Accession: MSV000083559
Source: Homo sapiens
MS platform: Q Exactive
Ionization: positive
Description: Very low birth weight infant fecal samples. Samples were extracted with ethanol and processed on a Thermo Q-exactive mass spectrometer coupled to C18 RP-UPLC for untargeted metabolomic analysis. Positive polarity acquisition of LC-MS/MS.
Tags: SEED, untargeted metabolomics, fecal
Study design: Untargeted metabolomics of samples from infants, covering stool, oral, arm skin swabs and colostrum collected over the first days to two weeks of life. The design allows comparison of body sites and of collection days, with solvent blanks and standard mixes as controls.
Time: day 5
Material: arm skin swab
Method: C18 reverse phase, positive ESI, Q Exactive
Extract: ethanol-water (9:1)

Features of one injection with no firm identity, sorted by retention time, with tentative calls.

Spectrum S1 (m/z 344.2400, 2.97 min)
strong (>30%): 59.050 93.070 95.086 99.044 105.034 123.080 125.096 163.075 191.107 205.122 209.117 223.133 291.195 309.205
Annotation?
Neutral losses: H2O + NH3 to 309.205. Low-mass fragments fit 95.086 C7H11+, 93.070 C7H9+, 59.050 C3H7O+.

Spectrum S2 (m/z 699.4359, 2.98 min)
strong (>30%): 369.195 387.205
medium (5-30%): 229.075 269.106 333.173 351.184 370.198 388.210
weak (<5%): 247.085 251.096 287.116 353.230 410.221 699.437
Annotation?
Ion formula probably C37H63O12+. A better scan would help confirm this. Some main peaks are unassigned, so the spectrum may be mixed.

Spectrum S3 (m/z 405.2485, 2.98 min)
strong (>30%): 97.101 [C7H13+] 125.096 [C8H13O+] 189.112 [C9H17O4+] 217.144 [C11H21O4+ (loss of C9H16O4)] 227.128 [C12H19O4+ (loss of C8H18O4)] 245.138 [C12H21O5+ (loss of C8H16O3)] 387.238 [C20H35O7+ (loss of H2O)]
medium (5-30%): 55.055 [C4H7+] 79.054 [C6H7+] 83.086 [C6H11+] 107.086 [C8H11+] 171.102 [C9H15O3+] 369.227 [C20H33O6+ (loss of 2 H2O)] 388.241
Identity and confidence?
Ion formula probably C20H37O8+.

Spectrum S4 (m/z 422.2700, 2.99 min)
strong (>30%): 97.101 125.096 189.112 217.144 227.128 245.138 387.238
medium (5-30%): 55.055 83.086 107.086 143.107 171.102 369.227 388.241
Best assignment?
Low-mass fragments fit 107.086 C8H11+, 97.101 C7H13+, 83.086 C6H11+, 55.055 C4H7+.

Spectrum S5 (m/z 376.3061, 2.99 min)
strong (>30%): 59.050 [C3H7O+] 71.049 [C4H7O+] 99.044 [C5H7O2+]
medium (5-30%): 81.070 [C6H9+] 93.070 [C7H9+] 95.086 [C7H11+] 101.060 [C5H9O2+] 107.086 [C8H11+] 109.065 [C7H9O+] 123.080 [C8H11O+] 125.096 [C8H13O+] 149.096 [C10H13O+] 153.091 [C9H13O2+] 155.107 [C9H15O2+]
What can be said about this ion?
Ion C20H42NO5+, likely [M+NH4]+ of C20H38O5; structure open.

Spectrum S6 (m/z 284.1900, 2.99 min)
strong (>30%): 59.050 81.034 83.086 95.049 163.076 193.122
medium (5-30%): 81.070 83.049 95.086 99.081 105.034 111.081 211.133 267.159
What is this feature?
Low-mass fragments fit 95.086 C7H11+, 83.086 C6H11+, 81.070 C6H9+, 59.050 C3H7O+.

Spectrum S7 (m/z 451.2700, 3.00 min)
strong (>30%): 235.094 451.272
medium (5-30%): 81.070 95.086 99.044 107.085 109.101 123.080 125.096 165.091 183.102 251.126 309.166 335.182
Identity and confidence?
Low-mass fragments fit 109.101 C8H13+, 107.085 C8H11+, 95.086 C7H11+, 81.070 C6H9+.

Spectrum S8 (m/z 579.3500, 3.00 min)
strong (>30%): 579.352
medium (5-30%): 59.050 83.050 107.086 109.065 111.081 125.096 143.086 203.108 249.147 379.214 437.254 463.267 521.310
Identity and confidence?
Candidate ion formulas, none certain: C32H51O9+ (100% of fragment height). Low-mass fragments fit 143.086 C11H11+, 107.086 C8H11+, 59.050 C3H7O+.

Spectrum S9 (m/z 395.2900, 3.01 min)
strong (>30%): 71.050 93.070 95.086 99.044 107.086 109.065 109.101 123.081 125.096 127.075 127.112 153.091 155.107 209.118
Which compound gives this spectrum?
Low-mass fragments fit 109.101 C8H13+, 107.086 C8H11+, 95.086 C7H11+, 93.070 C7H9+.

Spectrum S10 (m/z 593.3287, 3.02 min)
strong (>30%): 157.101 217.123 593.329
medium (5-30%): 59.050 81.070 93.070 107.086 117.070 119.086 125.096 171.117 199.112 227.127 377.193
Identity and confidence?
Candidate ion formulas, none certain: C32H49O10+ (100% of fragment height). Low-mass fragments fit 171.117 C13H15+, 157.101 C12H13+, 119.086 C9H11+, 117.070 C9H9+, 107.086 C8H11+, 93.070 C7H9+, 81.070 C6H9+, 59.050 C3H7O+.

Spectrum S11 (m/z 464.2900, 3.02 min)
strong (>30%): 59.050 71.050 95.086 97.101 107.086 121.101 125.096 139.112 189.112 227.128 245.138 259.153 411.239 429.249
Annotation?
Low-mass fragments fit 121.101 C9H13+, 107.086 C8H11+, 97.101 C7H13+, 95.086 C7H11+, 59.050 C3H7O+.

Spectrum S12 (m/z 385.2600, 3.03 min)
strong (>30%): 95.086 [C7H11+] 97.101 [C7H13+] 99.044 [C5H7O2+] 107.086 [C8H11+] 125.096 [C8H13O+] 149.060 [C9H9O2+]
medium (5-30%): 81.070 [C6H9+] 93.070 [C7H9+] 109.101 [C8H13+] 123.080 [C8H11O+] 163.112 [C11H15O+] 227.128 [C12H19O4+ (loss of C9H18O2)] 275.200 [C18H27O2+ (loss of C3H10O4)] 293.210 [C18H29O3+ (loss of C3H8O3)]
Identity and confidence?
Ion formula probably C21H37O6+.

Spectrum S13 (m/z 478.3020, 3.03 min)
strong (>30%): 59.050 [C3H7O+]
medium (5-30%): 55.055 [C4H7+] 83.049 [C5H7O+] 95.085 [C7H11+] 99.044 [C5H7O2+] 101.060 [C5H9O2+] 107.086 [C8H11+] 125.096 [C8H13O+] 163.112 [C11H15O+] 181.122 [C11H17O2+] 191.106 [C12H15O2+] 227.128 [C12H19O4+] 283.154 443.266 [C23H39O8+ (loss of H2O + NH3)]
Identity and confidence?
Ion C23H44NO9+, likely [M+NH4]+ of C23H40O9; structure open.

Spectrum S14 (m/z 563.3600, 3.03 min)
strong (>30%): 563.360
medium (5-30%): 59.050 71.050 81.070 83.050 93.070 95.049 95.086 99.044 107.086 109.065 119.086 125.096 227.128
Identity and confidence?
Candidate ion formulas, none certain: C32H51O8+ (100% of fragment height). Low-mass fragments fit 119.086 C9H11+, 107.086 C8H11+, 95.086 C7H11+, 93.070 C7H9+, 81.070 C6H9+, 59.050 C3H7O+.

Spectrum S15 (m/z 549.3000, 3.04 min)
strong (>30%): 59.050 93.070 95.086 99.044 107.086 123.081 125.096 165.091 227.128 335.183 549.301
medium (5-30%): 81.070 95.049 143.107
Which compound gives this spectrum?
Low-mass fragments fit 107.086 C8H11+, 95.086 C7H11+, 93.070 C7H9+, 81.070 C6H9+, 59.050 C3H7O+.

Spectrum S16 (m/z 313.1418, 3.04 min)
strong (>30%): 295.132 [C19H19O3+ (loss of H2O)]
medium (5-30%): 95.086 [C7H11+] 199.075 [C13H11O2+ (loss of C6H10O2)] 225.055 [C14H9O3+ (loss of C5H12O)] 241.086 [C15H13O3+ (loss of C4H8O)] 296.136 313.142 [precursor]
weak (<5%): 67.055 81.070 [C6H9+] 99.044 107.086 109.101 125.096 227.071 [C14H11O3+ (loss of C5H10O)]
Best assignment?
Ion C19H21O4+, likely [M+H]+ of C19H20O4; structure open.

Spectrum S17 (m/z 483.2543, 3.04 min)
strong (>30%): 123.042 [C5H8NaO2+] 483.255 [precursor]
medium (5-30%): 59.050 [C3H7O+] 80.024 99.044 [C5H7O2+] 101.060 [C5H9O2+] 107.086 [C8H11+] 109.065 [C7H9O+] 123.080 [C8H11O+] 127.075 [C7H11O2+] 153.091 [C9H13O2+] 165.091 [C10H13O2+] 167.068 [C7H12NaO3+] 183.102 [C10H15O3+]
What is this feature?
Ion formula probably C23H40NaO9+. Another ion of the same compound would help confirm this.

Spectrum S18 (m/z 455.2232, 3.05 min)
strong (>30%): 455.223 [precursor]
medium (5-30%): 125.096 [C8H13O+] 189.112 [C9H17O4+] 211.094 [C9H16NaO4+] 245.138 267.120 [C12H20NaO5+ (loss of C9H16O4)] 409.256
weak (<5%): 97.101 [C7H13+] 99.044 [C5H7O2+] 107.086 [C8H11+] 109.065 [C7H9O+] 165.091 [C10H13O2+] 171.101 [C9H15O3+] 268.124
What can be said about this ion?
Ion formula probably C21H36NaO9+.

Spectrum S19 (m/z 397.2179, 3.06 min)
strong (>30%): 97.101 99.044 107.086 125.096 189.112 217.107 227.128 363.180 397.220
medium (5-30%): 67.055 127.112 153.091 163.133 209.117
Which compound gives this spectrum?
Candidate ion formulas, none certain: C19H34NaO7+ (100% of fragment height). Low-mass fragments fit 163.133 C8H19O3+, 107.086 C8H11+, 97.101 C7H13+, 67.055 C5H7+.

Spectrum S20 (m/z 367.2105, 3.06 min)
strong (>30%): 367.210 [precursor]
medium (5-30%): 81.070 [C6H9+] 93.070 [C7H9+] 95.049 [C6H7O+] 95.086 [C7H11+] 99.044 [C5H7O2+] 107.086 [C8H11+] 109.065 [C7H9O+] 109.101 [C8H13+] 121.101 [C9H13+] 125.096 [C8H13O+] 149.096 [C10H13O+] 251.125 275.200 [C18H27O2+ (loss of C2H4O4)]
Which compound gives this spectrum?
Ion C20H31O6+, likely [M+H]+ of C20H30O6; structure open. A better scan would help confirm this.

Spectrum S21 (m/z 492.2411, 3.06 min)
strong (>30%): 95.049 [C6H7O+] 117.070 [C9H9+] 175.112 [C12H15O+]
medium (5-30%): 91.054 [C7H7+] 105.070 [C8H9+] 118.073 129.070 [C10H9+] 131.086 [C10H11+] 133.101 [C10H13+] 157.101 [C12H13+] 176.115 235.133 [C14H19O3+] 295.153 [C16H23O5+ (loss of C6H15NO6)] 355.175 [C18H27O7+ (loss of C4H11NO4)]
What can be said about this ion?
Ion C22H38NO11+, likely [M+NH4]+ of C22H34O11; structure open.

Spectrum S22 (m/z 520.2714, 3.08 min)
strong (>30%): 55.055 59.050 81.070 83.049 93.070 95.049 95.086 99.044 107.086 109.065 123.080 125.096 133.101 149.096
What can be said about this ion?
Candidate ion formulas, none certain: C28H42NO6S+ (100% of fragment height); C24H42NO11+ (100% of fragment height). Low-mass fragments fit 133.101 C10H13+, 107.086 C8H11+, 95.086 C7H11+, 93.070 C7H9+, 81.070 C6H9+, 59.050 C3H7O+, 55.055 C4H7+.

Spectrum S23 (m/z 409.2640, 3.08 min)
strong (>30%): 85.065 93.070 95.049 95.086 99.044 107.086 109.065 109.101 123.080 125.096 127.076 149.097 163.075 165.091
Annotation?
Candidate ion formulas, none certain: C20H41O6S+ (100% of fragment height). Low-mass fragments fit 109.101 C8H13+, 107.086 C8H11+, 95.086 C7H11+, 93.070 C7H9+.

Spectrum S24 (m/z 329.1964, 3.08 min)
strong (>30%): 95.086 [C7H11+] 97.065 [C6H9O+] 123.080 [C8H11O+] 141.091 [C8H13O2+ (loss of C9H16O4)] 151.075 [C9H11O2+ (loss of C8H18O4)] 275.200
medium (5-30%): 81.070 [C6H9+] 93.070 [C7H9+] 107.086 [C8H11+] 109.101 [C8H13+] 125.096 [C8H13O+] 143.107 [C8H15O2+ (loss of C9H14O4)] 293.174 [C17H25O4+ (loss of 2 H2O)] 293.210
What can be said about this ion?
Ion C17H29O6+, likely [M+H]+ of C17H28O6; structure open.

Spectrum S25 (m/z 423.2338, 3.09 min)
strong (>30%): 423.236 [precursor]
medium (5-30%): 81.070 [C6H9+] 93.070 [C7H9+] 95.086 [C7H11+] 99.044 [C5H7O2+] 107.086 [C8H11+] 109.101 [C8H13+] 111.080 [C7H11O+] 123.080 [C8H11O+] 125.096 [C8H13O+] 149.096 [C10H13O+] 173.118 [C9H17O3+] 229.144 [C12H21O4+ (loss of C9H15NaO3)] 235.130 [C12H20NaO3+ (loss of C9H16O4)]
Identity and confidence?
Ion C21H36NaO7+, likely [M+Na]+ of C21H36O7; structure open.

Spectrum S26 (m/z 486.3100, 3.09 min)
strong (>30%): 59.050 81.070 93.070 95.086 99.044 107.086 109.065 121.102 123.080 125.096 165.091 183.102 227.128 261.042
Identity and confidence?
Low-mass fragments fit 121.102 C9H13+, 107.086 C8H11+, 95.086 C7H11+, 93.070 C7H9+, 81.070 C6H9+, 59.050 C3H7O+.

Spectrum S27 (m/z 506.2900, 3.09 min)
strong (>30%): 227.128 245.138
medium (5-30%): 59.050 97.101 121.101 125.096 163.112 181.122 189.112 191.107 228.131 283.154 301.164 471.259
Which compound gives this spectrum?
Candidate ion formulas, none certain: C28H44NO5S+ (96% of fragment height). Low-mass fragments fit 121.101 C9H13+, 97.101 C7H13+, 59.050 C3H7O+.

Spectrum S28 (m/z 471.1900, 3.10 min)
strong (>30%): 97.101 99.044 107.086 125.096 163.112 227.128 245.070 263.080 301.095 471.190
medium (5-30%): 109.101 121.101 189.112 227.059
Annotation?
Low-mass fragments fit 121.101 C9H13+, 109.101 C8H13+, 107.086 C8H11+, 97.101 C7H13+.

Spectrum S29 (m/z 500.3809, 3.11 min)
strong (>30%): 59.050 [C3H7O+] 117.091 [C6H13O2+]
medium (5-30%): 57.034 [C3H5O+] 175.133 [C9H19O3+] 233.175 [C12H25O4+]
weak (<5%): 60.053 93.070 95.086 99.044 107.086 115.076 [C6H11O2+] 118.094 125.096 447.346
Annotation?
Likely PPG (8), CC(O)COC(C)COC(C)COC(C)COC(C)COC(C)COC(C)COC(C)CO (C24H50O9, [M+NH4]+). Likely class: Organooxygen compounds.
Ranked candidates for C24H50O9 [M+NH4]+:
- PPG (8), CC(O)COC(C)COC(C)COC(C)COC(C)COC(C)COC(C)COC(C)CO: 0.70
- CC(O)COC(C)COC(C)COC(C)COCC(C)OCC(C)OCC(C)OCC(C)O: 0.06
- not listed: 0.24
